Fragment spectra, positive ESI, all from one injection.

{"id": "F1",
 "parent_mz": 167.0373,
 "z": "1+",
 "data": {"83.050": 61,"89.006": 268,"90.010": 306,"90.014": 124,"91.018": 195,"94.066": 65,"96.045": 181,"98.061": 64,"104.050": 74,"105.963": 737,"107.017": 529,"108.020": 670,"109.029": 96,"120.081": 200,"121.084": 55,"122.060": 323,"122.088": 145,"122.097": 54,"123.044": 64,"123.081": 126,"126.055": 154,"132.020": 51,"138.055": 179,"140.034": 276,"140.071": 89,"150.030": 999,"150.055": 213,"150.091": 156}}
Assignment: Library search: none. No formula scored well. Mass differences fit C2H4O2 to 107.017. Small ions: 104.050 C7H6N+. Observed at 3.6 min.

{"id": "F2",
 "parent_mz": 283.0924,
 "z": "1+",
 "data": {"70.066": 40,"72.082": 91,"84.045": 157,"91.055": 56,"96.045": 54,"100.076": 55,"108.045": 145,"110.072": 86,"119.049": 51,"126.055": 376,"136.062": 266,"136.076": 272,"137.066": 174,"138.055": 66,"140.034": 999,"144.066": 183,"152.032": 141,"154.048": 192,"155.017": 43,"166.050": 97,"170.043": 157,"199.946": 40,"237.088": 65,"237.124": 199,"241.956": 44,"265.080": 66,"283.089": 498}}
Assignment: Ion formula probably C12H15N2O6+. (p = 0.62). Observed at 4.1 min.
Fragment ions: 237.088: C11H13N2O4+ | 166.050: C8H8NO3+ | 144.066: C6H10NO3+ | 140.034: C6H6NO3+ | 138.055: C7H8NO2+ | 136.076: C8H10NO+ | 136.062: C7H8N2O+• | 126.055: C6H8NO2+ | 119.049: C8H7O+ | 108.045: C6H6NO+ | 100.076: C5H10NO+ | 96.045: C5H6NO+ | 91.055: C7H7+ | 84.045: C4H6NO+ | 72.082: C4H10N+ | 70.066: C4H8N+
Chance of each structure for C12H14N2O6 [M+H]+: 0.43 2-[(2-oxo-1H-pyridine-3-carbonyl)amino]hexanedioic acid, O=C(O)CCCC(NC(=O)c1ccc[nH]c1=O)C(=O)O | 0.57 other

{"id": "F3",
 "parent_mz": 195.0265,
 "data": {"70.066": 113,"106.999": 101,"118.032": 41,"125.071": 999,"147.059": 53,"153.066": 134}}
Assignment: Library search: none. No formula scored well. Observed at 4.0 min.

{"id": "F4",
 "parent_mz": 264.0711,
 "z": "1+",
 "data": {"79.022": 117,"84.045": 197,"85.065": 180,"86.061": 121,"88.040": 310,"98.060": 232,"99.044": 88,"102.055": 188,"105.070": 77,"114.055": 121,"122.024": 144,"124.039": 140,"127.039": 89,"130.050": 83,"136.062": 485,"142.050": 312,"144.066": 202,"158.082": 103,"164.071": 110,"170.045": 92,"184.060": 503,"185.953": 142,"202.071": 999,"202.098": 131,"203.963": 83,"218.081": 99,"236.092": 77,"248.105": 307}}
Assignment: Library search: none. No formula scored well. Mass differences fit C6H8O6 to 88.040. Small ions: 158.082 C7H12NO3+, 144.066 C6H10NO3+, 142.050 C6H8NO3+, 136.062 C5H6N5+, 130.050 C5H8NO3+, 127.039 C6H7O3+, 124.039 C6H6NO2+, 114.055 C5H8NO2+, 105.070 C8H9+, 102.055 C4H8NO2+, 99.044 C5H7O2+, 98.060 C5H8NO+, 88.040 C3H6NO2+, 86.061 C4H8NO+, 85.065 C5H9O+, 84.045 C4H6NO+. Observed at 4.3 min.

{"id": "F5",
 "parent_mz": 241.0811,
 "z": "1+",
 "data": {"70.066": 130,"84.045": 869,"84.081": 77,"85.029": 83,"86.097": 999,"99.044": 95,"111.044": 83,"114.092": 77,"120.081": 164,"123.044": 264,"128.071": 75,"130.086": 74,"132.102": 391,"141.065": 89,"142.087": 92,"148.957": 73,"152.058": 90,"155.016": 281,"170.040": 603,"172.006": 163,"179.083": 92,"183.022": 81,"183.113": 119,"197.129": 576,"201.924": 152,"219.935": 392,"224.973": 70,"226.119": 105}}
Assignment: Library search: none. No formula scored well. Small ions: 142.087 C7H12NO2+, 132.102 C6H14NO2+, 130.086 C6H12NO2+, 128.071 C6H10NO2+, 123.044 C7H7O2+, 114.092 C6H12NO+, 111.044 C6H7O2+, 99.044 C5H7O2+, 86.097 C5H12N+, 84.081 C5H10N+, 84.045 C4H6NO+. Observed at 3.8 min.

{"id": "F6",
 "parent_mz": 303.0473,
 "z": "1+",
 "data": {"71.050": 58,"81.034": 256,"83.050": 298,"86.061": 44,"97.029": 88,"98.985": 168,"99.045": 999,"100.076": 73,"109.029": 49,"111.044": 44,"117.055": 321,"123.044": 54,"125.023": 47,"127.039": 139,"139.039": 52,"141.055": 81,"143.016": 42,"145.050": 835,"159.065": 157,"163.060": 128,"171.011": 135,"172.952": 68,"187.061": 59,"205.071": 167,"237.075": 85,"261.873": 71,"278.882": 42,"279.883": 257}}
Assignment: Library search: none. Formula candidates: C8H16O10P+, score 0.59; C13H12NaO7+, score 0.16; C10H16KO8+, score 0.09. If right, neutral C8H15O10P, [M+H]+. Under C8H16O10P+: fragments: 205.071 C8H13O6+, 163.060 C6H11O5+, 159.065 C7H11O4+, 145.050 C6H9O4+, 141.055 C7H9O3+, 139.039 C7H7O3+, 127.039 C6H7O3+, 125.023 C6H5O3+, 123.044 C7H7O2+, 117.055 C5H9O3+, 111.044 C6H7O2+, 109.029 C6H5O2+, 99.045 C5H7O2+, 98.985 H4O4P+, 97.029 C5H5O2+, 83.050 C5H7O+, 81.034 C5H5O+, 71.050 C4H7O+. Mass differences fit H3PO4 to 205.071. Observed at 3.7 min.

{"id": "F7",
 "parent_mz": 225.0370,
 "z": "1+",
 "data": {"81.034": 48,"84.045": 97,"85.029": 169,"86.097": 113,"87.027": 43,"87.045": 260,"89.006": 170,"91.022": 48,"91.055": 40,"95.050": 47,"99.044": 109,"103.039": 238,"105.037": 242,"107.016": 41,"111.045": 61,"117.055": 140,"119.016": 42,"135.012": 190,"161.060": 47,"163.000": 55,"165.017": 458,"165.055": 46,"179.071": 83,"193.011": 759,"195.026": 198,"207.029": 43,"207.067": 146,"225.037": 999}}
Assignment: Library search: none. No formula scored well. Mass differences fit CH2O to 195.026, CH4O to 193.011, C2H4O2 to 165.017. Small ions: 117.055 C5H9O3+, 111.045 C6H7O2+, 103.039 C4H7O3+, 99.044 C5H7O2+, 95.050 C6H7O+, 87.045 C4H7O2+, 85.029 C4H5O2+, 81.034 C5H5O+. Observed at 3.9 min.

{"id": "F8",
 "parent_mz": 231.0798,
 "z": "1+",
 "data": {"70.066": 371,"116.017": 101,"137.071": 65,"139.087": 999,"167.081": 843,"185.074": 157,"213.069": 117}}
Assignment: Likely formula C9H14N2O3S ([M+H]+, ion C9H15N2O3S+). (p = 0.76). Observed at 4.1 min.
Fragment ions: 213.069: C9H13N2O2S+ | 185.074: C8H13N2OS+ | 167.081: C8H11N2O2+ | 139.087: C7H11N2O+ | 137.071: C7H9N2O+ | 116.017: C4H6NOS+ | 70.066: C4H8N+
Chance of each structure for C9H14N2O3S [M+H]+: 0.19 C[S+]([O-])CC1NC(=O)C2CCCN2C1=O (in silico) | 0.81 other

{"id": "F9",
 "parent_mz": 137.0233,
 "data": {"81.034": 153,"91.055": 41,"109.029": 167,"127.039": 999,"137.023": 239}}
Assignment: The ion is C7H5O3+. Some main peaks are unassigned, so the spectrum may be mixed. Observed at 3.7 min.

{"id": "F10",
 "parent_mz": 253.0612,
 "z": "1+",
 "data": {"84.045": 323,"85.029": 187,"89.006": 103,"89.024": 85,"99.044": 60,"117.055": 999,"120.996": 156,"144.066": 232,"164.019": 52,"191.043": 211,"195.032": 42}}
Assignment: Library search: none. Formula candidates: C14H9N2O3+, score 0.25. Small ions: 99.044 C5H7O2+, 85.029 C4H5O2+, 84.045 C4H6NO+. Observed at 3.9 min.

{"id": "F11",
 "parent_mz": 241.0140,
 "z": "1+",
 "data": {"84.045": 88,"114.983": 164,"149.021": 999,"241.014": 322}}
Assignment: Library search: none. Formula candidates: C8H10NaO5S+, score 0.13. Small ions: 84.045 C4H6NO+. Observed at 4.2 min.

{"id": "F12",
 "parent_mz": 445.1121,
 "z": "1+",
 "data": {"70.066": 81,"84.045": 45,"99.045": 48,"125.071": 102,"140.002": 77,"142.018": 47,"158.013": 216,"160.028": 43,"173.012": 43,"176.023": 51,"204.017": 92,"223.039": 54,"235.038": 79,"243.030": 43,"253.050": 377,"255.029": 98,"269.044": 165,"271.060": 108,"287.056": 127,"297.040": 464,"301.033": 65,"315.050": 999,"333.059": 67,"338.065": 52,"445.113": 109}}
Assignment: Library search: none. Formula candidates: C16H22N4O9P+, score 0.28. Small ions: 125.071 C6H9N2O+. Observed at 3.9 min.

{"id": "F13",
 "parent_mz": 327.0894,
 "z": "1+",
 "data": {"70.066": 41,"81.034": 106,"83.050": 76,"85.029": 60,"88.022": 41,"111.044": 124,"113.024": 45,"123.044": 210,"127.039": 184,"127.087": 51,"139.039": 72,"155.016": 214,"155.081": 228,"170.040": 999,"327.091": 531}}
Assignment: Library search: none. No formula scored well. Small ions: 139.039 C7H7O3+, 127.087 C6H11N2O+, 127.039 C6H7O3+, 123.044 C7H7O2+, 111.044 C6H7O2+, 83.050 C5H7O+. Observed at 4.0 min.

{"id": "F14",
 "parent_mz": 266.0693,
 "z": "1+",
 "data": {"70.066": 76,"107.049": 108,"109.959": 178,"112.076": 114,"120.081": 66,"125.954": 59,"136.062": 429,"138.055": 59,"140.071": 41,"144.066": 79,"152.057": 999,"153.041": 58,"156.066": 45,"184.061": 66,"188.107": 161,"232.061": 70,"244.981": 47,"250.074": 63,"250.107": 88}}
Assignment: The ion is C9H16NO6S+. A better scan would help confirm this. Observed at 3.8 min.

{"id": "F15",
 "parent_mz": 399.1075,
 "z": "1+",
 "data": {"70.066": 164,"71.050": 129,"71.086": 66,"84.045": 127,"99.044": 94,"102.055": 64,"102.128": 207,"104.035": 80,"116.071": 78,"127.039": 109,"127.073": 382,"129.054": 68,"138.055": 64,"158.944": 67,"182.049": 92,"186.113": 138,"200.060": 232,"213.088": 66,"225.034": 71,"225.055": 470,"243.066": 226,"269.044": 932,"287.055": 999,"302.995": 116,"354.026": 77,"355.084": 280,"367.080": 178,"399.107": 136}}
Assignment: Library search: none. No formula scored well. Small ions: 138.055 C7H8NO2+, 127.039 C6H7O3+, 116.071 C5H10NO2+, 104.035 C3H6NO3+, 102.128 C6H16N+, 102.055 C4H8NO2+, 99.044 C5H7O2+, 71.086 C5H11+. Observed at 3.9 min.

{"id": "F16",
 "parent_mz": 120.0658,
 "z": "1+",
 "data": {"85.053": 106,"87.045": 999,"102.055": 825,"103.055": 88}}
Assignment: The ion is C4H10NO3+. Observed at 4.2 min.

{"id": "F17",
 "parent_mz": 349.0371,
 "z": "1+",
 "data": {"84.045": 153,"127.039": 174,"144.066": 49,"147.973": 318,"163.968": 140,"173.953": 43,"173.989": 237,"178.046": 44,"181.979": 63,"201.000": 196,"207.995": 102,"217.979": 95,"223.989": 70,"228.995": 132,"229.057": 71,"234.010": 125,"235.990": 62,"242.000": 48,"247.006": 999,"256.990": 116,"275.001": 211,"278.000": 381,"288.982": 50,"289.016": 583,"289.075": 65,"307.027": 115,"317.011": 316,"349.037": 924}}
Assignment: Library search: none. No formula scored well. Mass differences fit CH4O to 317.011, C2H2O to 307.027, C2H4O2 to 289.016. Small ions: 127.039 C6H7O3+, 84.045 C4H6NO+. Observed at 4.3 min.

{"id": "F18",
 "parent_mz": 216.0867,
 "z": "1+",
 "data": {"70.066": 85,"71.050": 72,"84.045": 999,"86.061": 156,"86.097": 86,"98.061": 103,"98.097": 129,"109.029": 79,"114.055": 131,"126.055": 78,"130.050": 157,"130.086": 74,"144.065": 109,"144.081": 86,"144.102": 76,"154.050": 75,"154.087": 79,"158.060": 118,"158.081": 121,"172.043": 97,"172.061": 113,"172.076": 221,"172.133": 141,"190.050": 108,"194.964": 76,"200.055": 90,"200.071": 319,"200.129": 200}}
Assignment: Ion formula probably C9H14NO5+. (p = 0.84). Observed at 4.0 min.
Fragment ions: 200.055: C8H10NO5+ | 172.061: C7H10NO4+ | 158.081: C7H12NO3+ | 154.087: C8H12NO2+ | 154.050: C7H8NO3+ | 144.102: C7H14NO2+ | 144.065: C6H10NO3+ | 130.086: C6H12NO2+ | 130.050: C5H8NO3+ | 126.055: C6H8NO2+ | 114.055: C5H8NO2+ | 109.029: C6H5O2+ | 98.097: C6H12N+ | 98.061: C5H8NO+ | 86.097: C5H12N+ | 86.061: C4H8NO+ | 84.045: C4H6NO+ | 71.050: C4H7O+ | 70.066: C4H8N+

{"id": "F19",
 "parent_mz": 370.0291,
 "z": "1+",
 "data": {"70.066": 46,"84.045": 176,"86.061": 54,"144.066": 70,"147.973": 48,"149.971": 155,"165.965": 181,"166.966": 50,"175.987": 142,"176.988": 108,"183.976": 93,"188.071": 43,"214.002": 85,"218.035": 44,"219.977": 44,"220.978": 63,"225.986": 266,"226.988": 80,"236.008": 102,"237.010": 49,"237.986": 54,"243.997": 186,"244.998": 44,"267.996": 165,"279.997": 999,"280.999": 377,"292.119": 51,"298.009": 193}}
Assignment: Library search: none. No formula scored well. Small ions: 144.066 C6H10NO3+, 86.061 C4H8NO+, 84.045 C4H6NO+. Observed at 4.2 min.

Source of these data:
Source given for the study: Streptomyces
Acquired on: Q Exactive
Study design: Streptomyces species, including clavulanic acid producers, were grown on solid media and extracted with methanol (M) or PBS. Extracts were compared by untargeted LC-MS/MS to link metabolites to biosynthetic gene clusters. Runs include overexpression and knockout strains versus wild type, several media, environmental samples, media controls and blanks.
Sample metadata: genotype: wild type; extract: methanol
Study: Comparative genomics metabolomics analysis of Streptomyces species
